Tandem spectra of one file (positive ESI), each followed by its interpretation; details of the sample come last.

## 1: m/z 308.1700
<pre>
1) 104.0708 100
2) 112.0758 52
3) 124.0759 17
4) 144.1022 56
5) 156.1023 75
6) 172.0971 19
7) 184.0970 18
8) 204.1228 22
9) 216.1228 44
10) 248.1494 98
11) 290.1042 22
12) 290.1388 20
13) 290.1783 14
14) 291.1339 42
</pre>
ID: Ion formula probably C13H26NO7+. A better scan would help confirm this. (p = 0.67). Elutes at 2.7 min.
Fragment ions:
  248.1494 = C11H22NO5+ loss of C2H4O2
  216.1228 = C10H18NO4+ loss of C3H8O3
  204.1228 = C9H18NO4+ loss of C4H8O3
  172.0971 = C8H14NO3+ loss of C5H12O4
  156.1023 = C8H14NO2+ loss of C5H12O5
  144.1022 = C7H14NO2+ loss of C6H12O5
  124.0759 = C7H10NO+ loss of C6H16O6
  112.0758 = C6H10NO+ loss of C7H16O6
  104.0708 = C4H10NO2+

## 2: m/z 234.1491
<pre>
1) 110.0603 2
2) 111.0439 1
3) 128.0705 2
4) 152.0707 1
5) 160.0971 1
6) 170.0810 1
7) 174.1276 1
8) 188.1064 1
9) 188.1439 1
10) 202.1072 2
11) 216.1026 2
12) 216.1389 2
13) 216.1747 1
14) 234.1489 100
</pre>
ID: Ion formula C14H20NO2+; adduct and structure open. (p = 0.99). Elutes at 2.7 min.
Fragment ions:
  234.1489 = C14H20NO2+ precursor
  216.1389 = C14H18NO+ loss of H2O
  188.1439 = C13H18N+ loss of CH2O2
  188.1064 = C12H14NO+ loss of C2H6O
  174.1276 = C12H16N+ loss of C2H4O2
  152.0707 = C8H10NO2+ loss of C6H10
  128.0705 = C6H10NO2+ loss of C8H10
  111.0439 = C6H7O2+ loss of C8H13N
  110.0603 = C6H8NO+ loss of C8H12O

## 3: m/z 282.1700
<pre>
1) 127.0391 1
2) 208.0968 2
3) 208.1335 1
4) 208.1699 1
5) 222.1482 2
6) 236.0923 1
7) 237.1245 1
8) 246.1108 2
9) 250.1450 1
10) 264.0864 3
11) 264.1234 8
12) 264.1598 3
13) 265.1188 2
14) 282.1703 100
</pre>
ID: C15H24NO4+; most likely C15H23NO4 as [M+H]+. No structure assigned. Elutes at 2.7 min.

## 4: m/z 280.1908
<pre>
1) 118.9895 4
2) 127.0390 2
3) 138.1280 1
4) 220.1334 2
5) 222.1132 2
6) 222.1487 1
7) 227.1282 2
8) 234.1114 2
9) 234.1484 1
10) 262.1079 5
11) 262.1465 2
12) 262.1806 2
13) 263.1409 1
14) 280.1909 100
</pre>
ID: Ion formula probably C16H26NO3+. Elutes at 2.7 min.

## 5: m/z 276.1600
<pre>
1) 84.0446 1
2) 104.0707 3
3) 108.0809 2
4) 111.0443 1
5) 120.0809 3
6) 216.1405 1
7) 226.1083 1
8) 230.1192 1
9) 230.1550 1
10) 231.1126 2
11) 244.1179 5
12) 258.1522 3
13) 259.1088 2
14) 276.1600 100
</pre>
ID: Ion formula probably C16H22NO3+. Elutes at 2.7 min.

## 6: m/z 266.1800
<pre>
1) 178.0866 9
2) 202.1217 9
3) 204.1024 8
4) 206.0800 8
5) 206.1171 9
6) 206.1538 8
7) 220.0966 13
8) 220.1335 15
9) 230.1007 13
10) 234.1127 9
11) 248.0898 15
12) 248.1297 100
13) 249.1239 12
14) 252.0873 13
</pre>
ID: No annotation. Elutes at 2.8 min.

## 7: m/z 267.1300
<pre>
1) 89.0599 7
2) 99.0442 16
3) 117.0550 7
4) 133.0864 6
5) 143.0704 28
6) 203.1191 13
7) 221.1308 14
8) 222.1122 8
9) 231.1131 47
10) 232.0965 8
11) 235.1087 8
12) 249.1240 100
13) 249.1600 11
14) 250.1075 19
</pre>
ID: Fragments with one fitting formula: 143.0704 C7H11O3+, 133.0864 C6H13O3+, 117.0550 C5H9O3+, 99.0442 C5H7O2+, 89.0599 C4H9O2+. Elutes at 2.8 min.

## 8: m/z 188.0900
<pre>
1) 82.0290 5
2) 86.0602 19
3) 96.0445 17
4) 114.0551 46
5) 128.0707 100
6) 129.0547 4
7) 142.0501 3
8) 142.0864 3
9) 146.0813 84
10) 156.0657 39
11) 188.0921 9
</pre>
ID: C8H14NO4+; most likely C8H13NO4 as [M+H]+. No structure assigned. (p = 0.90). Elutes at 2.8 min.
Fragment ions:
  188.0921 = C8H14NO4+ precursor
  156.0657 = C7H10NO3+ loss of CH4O
  146.0813 = C6H12NO3+ loss of C2H2O
  128.0707 = C6H10NO2+ loss of C2H4O2
  114.0551 = C5H8NO2+ loss of C3H6O2
  96.0445 = C5H6NO+ loss of C3H8O3
  86.0602 = C4H8NO+ loss of C4H6O3
  82.0290 = C4H4NO+ loss of C4H10O3

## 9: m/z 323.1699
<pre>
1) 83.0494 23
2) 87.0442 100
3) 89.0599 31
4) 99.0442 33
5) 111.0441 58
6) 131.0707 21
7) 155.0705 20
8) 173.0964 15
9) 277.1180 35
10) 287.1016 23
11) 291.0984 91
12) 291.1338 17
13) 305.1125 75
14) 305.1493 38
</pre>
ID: Fragments with one fitting formula: 131.0707 C6H11O3+, 111.0441 C6H7O2+, 99.0442 C5H7O2+, 89.0599 C4H9O2+, 87.0442 C4H7O2+, 83.0494 C5H7O+. Elutes at 2.8 min.

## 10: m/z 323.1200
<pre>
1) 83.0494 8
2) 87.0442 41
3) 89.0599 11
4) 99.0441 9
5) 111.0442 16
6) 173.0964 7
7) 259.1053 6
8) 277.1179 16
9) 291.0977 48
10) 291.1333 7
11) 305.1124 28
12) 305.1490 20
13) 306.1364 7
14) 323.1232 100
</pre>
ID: Fragments with one fitting formula: 111.0442 C6H7O2+, 99.0441 C5H7O2+, 89.0599 C4H9O2+, 87.0442 C4H7O2+, 83.0494 C5H7O+. Elutes at 2.8 min.

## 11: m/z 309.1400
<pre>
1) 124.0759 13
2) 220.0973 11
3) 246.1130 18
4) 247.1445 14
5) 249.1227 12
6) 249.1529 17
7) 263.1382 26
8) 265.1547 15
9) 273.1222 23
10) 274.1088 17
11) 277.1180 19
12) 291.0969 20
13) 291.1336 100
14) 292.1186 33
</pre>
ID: Reads as metal adduct ion. (p = 0.69). Elutes at 2.8 min.

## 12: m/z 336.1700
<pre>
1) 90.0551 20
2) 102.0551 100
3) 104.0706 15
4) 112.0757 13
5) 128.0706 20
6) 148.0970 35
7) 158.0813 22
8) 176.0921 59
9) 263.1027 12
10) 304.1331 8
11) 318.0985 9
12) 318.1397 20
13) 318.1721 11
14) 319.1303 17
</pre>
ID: Fragments with one fitting formula: 158.0813 C7H12NO3+, 148.0970 C6H14NO3+, 128.0706 C6H10NO2+, 112.0757 C6H10NO+, 104.0706 C4H10NO2+, 102.0551 C4H8NO2+, 90.0551 C3H8NO2+. Elutes at 2.8 min.

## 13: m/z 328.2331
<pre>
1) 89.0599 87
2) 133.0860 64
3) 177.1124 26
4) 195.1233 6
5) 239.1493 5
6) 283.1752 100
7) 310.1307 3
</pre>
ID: [M+NH4]+ of C14H30O7; best candidate, uncertain: CCOCCOCCOCCOCCOCCOCCO. (p = 0.63). Elutes at 2.9 min.
Chance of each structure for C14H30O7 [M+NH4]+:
  0.63 CCOCCOCCOCCOCCOCCOCCO
  0.37 something else
Fragment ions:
  283.1752 = C12H27O7+ loss of C2H7N
  239.1493 = C10H23O6+ loss of C4H11NO
  195.1233 = C8H19O5+ loss of C6H15NO2
  177.1124 = C8H17O4+ loss of C6H17NO3
  133.0860 = C6H13O3+ loss of C8H21NO4
  89.0599 = C4H9O2+

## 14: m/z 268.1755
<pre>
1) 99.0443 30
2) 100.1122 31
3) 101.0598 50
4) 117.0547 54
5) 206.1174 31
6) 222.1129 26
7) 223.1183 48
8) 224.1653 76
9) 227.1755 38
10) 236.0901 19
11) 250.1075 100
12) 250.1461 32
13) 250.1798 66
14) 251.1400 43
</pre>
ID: Ion formula probably C11H26NO6+. A better scan would help confirm this. Elutes at 2.9 min.

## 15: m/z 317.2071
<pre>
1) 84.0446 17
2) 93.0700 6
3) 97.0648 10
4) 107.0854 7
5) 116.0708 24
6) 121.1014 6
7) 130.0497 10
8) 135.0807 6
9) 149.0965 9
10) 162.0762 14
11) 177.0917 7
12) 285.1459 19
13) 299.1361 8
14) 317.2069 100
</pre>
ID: Ion formula probably C15H29N2O5+. A better scan would help confirm this. (p = 0.86). Elutes at 2.9 min.
Fragment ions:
  317.2069 = C15H29N2O5+ precursor
  162.0762 = C6H12NO4+ loss of C9H17NO
  149.0965 = C10H13O+ loss of C5H16N2O4
  135.0807 = C9H11O+ loss of C6H18N2O4
  130.0497 = C5H8NO3+ loss of C10H21NO2
  121.1014 = C9H13+ loss of C6H16N2O5
  116.0708 = C5H10NO2+
  107.0854 = C8H11+
  97.0648 = C6H9O+
  93.0700 = C7H9+
  84.0446 = C4H6NO+

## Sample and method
Source given for the study: environmental samples
MS platform: Q Exactive
Study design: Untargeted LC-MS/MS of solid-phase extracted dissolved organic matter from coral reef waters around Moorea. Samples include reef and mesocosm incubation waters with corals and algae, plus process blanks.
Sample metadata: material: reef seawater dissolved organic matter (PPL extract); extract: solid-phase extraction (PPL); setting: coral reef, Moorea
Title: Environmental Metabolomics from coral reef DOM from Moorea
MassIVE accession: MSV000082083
